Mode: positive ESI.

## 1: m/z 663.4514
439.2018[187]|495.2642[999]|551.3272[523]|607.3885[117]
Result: Likely Tris(2,4-di-tert-butylphenyl)phosphate, CC(C)(C)c1ccc(OP(=O)(Oc2ccc(C(C)(C)C)cc2C(C)(C)C)Oc2ccc(C(C)(C)C)cc2C(C)(C)C)c(C(C)(C)C)c1 or a close isomer (C42H63O4P, [M+H]+). Likely class: Organic phosphoric acids and derivatives. Retention time: 5234 s.
Possible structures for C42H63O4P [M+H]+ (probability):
- Tris(2,4-di-tert-butylphenyl)phosphate, CC(C)(C)c1ccc(OP(=O)(Oc2ccc(C(C)(C)C)cc2C(C)(C)C)Oc2ccc(C(C)(C)C)cc2C(C)(C)C)c(C(C)(C)C)c1 0.43
- tris(3,5-ditert-butylphenyl) phosphate, CC(C)(C)c1cc(OP(=O)(Oc2cc(C(C)(C)C)cc(C(C)(C)C)c2)Oc2cc(C(C)(C)C)cc(C(C)(C)C)c2)cc(C(C)(C)C)c1 0.04
- not listed 0.53
Peaks:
- 439.2018 = C26H32O4P+
- 495.2642 = C30H40O4P+
- 551.3272 = C34H48O4P+
- 607.3885 = C38H56O4P+ (C4H8 lost)

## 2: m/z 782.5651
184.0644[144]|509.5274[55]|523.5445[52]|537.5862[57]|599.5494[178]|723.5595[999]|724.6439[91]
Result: Best ion formula, uncertain: C42H82NNaO8P+. Retention time: 5212 s.

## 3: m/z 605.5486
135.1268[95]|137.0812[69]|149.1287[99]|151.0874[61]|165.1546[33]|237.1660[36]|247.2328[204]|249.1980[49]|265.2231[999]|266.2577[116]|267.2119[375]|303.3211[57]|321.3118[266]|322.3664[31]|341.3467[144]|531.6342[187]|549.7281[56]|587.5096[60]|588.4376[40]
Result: Best ion formula, uncertain: C39H73O4+. Retention time: 5209 s.

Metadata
Organism or sample type: Homo sapiens
Instrument: LTQ Orbitrap Velos
Preparation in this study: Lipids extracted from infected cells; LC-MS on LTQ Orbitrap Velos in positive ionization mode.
Dose: MOI 5
Method: lipidomics, positive ionization, LTQ Orbitrap Velos
Strain: 2B4
Treatment: mock infection
Material: cells
Time: 0 h post-infection
Project: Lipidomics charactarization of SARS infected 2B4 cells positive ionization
